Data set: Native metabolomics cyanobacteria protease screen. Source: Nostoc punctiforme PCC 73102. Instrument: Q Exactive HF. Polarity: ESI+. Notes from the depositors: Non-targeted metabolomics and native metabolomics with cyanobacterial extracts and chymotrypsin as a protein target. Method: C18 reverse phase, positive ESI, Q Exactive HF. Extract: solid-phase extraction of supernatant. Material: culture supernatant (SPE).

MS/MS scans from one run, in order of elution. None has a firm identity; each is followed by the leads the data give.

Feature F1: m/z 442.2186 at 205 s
271.1652|100 "C13H23N2O4+", 130.0501|83 "C5H8NO3+", 137.1073|45 "C8H13N2+", 442.2188|29 "C20H32N3O8+ (precursor)", 149.1075|22 "C9H13N2+", 424.2071|18, 84.0451|18 "C4H6NO+", 253.1552|17 "C13H21N2O3+", 205.1338|13 "C12H17N2O+", 136.0997|11 "C8H12N2+•", 135.0917|10 "C8H11N2+", 187.1230|8 "C12H15N2+", 382.1990|8 "C18H28N3O6+", 378.2010|7, 99.0443|7 "C5H7O2+", 161.1071|5 "C10H13N2+", 336.1927|4 "C17H26N3O4+", 199.1225|4, 117.0552|3, 217.1341|3, 203.1174|3, 321.1808|3
Annotation: Ion formula probably C20H32N3O8+. Estimated probability 0.56.

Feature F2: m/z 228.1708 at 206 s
228.1708|100 "C11H22N3O2+ (precursor)", 143.1179|33 "C7H15N2O+", 114.0917|25 "C6H12NO+", 84.0814|22 "C5H10N+", 169.1336|8 "C9H17N2O+", 115.0869|6 "C5H11N2O+", 127.0866|5 "C6H11N2O+", 60.0449|5 "C2H6NO+", 57.0706|4 "C4H9+", 72.0812|4 "C4H10N+", 72.0449|4 "C3H6NO+", 185.1647|4 "C10H21N2O+", 157.0962|4, 186.0665|3, 140.0160|3, 200.0367|3, 70.9583|3, 86.0966|2 "C5H12N+", 152.1068|2 "C9H14NO+", 211.1450|2 "C11H19N2O2+", 158.0269|2, 72.9376|2
Annotation: C11H22N3O2+; most likely C11H21N3O2 as [M+H]+. No structure assigned. Class: Carboxylic acids and derivatives. Estimated probability 0.82.

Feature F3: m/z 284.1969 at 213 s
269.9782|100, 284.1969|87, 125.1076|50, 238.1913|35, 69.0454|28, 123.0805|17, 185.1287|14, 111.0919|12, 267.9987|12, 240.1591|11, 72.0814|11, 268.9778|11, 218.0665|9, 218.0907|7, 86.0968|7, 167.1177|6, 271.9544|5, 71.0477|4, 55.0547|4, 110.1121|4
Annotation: Mass differences fit CH2O2 to 238.1913. Fragments with one fitting formula: 125.1076 C7H13N2+, 123.0805 C8H11O+, 111.0919 C6H11N2+, 86.0968 C5H12N+, 72.0814 C4H10N+.

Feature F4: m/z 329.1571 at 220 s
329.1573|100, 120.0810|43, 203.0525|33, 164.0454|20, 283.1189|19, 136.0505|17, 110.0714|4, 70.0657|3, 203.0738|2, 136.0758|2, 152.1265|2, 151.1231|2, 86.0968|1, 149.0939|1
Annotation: Fragments with one fitting formula: 164.0454 C7H6N3O2+, 136.0505 C6H6N3O+, 120.0810 C8H10N+, 110.0714 C5H8N3+, 70.0657 C4H8N+. Commonly read as 120.0810 (phenylalanine immonium), though other structures fit.

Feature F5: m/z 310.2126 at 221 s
151.1230|100 "C9H15N2+", 267.1575|41 "C13H21N3O3+•", 152.1309|17, 310.2129|6 "C16H28N3O3+ (precursor)", 165.1388|6 "C10H17N2+", 114.0915|5 "C6H12NO+", 72.0813|5 "C4H10N+", 193.1335|5 "C11H17N2O+", 122.0839|4, 221.1531|4, 168.0889|3, 303.3296|3, 118.0861|2, 109.0764|2
Annotation: Ion formula probably C16H28N3O3+. Estimated probability 0.65.

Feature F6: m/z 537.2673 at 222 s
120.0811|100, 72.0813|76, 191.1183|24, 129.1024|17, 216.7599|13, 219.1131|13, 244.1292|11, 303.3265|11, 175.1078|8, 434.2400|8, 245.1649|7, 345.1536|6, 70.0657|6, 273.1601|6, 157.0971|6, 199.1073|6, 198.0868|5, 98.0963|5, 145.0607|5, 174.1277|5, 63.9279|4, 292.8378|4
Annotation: Fragments with one fitting formula: 174.1277 C12H16N+, 157.0971 C7H13N2O2+, 145.0607 C5H9N2O3+, 129.1024 C6H13N2O+, 120.0811 C8H10N+, 98.0963 C6H12N+, 72.0813 C4H10N+, 70.0657 C4H8N+. Commonly read as 120.0811 (phenylalanine immonium), though other structures fit.

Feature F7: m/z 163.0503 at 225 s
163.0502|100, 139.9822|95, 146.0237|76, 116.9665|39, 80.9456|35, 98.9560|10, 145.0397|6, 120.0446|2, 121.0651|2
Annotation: Composition C8H7N2O2+; not identified further. Much of the strong signal is not assigned to this ion.

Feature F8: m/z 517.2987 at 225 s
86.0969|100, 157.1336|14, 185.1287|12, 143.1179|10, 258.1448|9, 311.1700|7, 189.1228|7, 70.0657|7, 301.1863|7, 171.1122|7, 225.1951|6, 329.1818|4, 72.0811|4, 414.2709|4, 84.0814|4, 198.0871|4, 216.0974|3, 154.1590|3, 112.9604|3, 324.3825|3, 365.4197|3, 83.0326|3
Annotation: Fragments with one fitting formula: 157.1336 C8H17N2O+, 143.1179 C7H15N2O+, 86.0969 C5H12N+, 70.0657 C4H8N+. Commonly read as 86.0969 (leucine or isoleucine immonium), though other structures fit.

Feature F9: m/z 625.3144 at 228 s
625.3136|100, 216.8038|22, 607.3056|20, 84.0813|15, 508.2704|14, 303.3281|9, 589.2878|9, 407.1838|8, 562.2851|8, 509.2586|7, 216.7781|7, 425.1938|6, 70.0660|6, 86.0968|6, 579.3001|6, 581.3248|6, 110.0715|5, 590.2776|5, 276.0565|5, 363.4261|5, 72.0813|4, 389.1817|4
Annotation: Mass differences fit H2O to 607.3056, H2O + NH3 to 590.2776, CO2 to 581.3248. Fragments with one fitting formula: 110.0715 C5H8N3+, 86.0968 C5H12N+, 84.0813 C5H10N+, 72.0813 C4H10N+. Commonly read as 110.0715 (histidine immonium), 86.0968 (leucine or isoleucine immonium), 84.0813 (lysine or pipecolate immonium), though other structures fit.

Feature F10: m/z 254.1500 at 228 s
254.1500|100 "C12H20N3O3+ (precursor)", 140.1070|93 "C8H14NO+", 98.0605|70 "C5H8NO+", 238.1308|22 "C12H18N2O3+•", 183.1129|13 "C9H15N2O2+", 70.0658|12 "C4H8N+", 169.0973|7 "C8H13N2O2+", 99.0683|5, 86.0607|5 "C4H8NO+", 54.0345|4 "C3H4N+", 127.0501|4 "C5H7N2O2+", 126.0914|4, 236.1380|3, 139.1234|3, 112.0762|3, 194.1284|3, 164.0525|3, 115.0498|2, 138.0917|2, 245.9283|2, 173.8145|2
Annotation: Ion formula probably C12H20N3O3+. The call may need more than this one scan. Estimated probability 0.76.

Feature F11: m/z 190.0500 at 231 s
162.0551|100 "C9H8NO2+", 190.0498|56 "C10H8NO3+ (precursor)", 169.0513|11, 166.9452|6, 167.0554|6, 184.9565|6, 169.0369|3, 75.0005|3, 172.0746|3, 123.9105|2
Annotation: [M+H]+ of C10H7NO3; best candidate, uncertain: Kynurenic acid, O=C(O)c1cc(=O)c2ccccc2[nH]1. Estimated probability 0.51.
Candidates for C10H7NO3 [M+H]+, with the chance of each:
  0.51 Kynurenic acid, O=C(O)c1cc(=O)c2ccccc2[nH]1
  0.06 8-hydroxy-2-quinolinecarboxylic acid, O=C(O)c1ccc2cccc(O)c2n1
  0.43 not listed

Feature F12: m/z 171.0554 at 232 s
171.0553|100 "C10H7N2O+ (precursor)", 128.0496|93 "C9H6N+", 146.0601|56, 89.0715|18, 116.0498|15 "C8H6N+", 72.0450|15, 83.0861|5, 143.0604|4 "C9H7N2+"
Annotation: Ion formula probably C10H7N2O+. The call may need more than this one scan. Estimated probability 0.72.

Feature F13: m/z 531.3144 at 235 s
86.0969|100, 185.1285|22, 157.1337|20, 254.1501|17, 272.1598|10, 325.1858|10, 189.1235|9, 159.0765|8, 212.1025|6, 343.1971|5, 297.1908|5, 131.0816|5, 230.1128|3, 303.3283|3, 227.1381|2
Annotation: Fragments with one fitting formula: 159.0765 C6H11N2O3+, 157.1337 C8H17N2O+, 86.0969 C5H12N+. Commonly read as 86.0969 (leucine or isoleucine immonium), though other structures fit.

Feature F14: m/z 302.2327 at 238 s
74.0970|100 "C4H12N+", 143.1180|56, 86.0969|54 "C5H12N+", 88.0764|17 "C4H10NO+", 159.0921|14, 75.0561|12, 57.0706|10 "C4H9+", 70.0656|9 "C4H8N+", 285.1244|7, 256.0942|6, 222.1489|6 "C13H20NO2+", 262.2075|6, 116.0715|6 "C5H10NO2+", 266.1545|6, 231.7575|5
Annotation: Ion formula probably C16H32NO4+. Estimated probability 0.73.

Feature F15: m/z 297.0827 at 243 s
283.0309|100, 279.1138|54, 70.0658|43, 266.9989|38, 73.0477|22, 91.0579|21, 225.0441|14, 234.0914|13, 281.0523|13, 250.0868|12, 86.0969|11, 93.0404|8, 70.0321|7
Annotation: Reads as iron adduct ion (FeC10H25O4S+). Estimated probability 0.68.
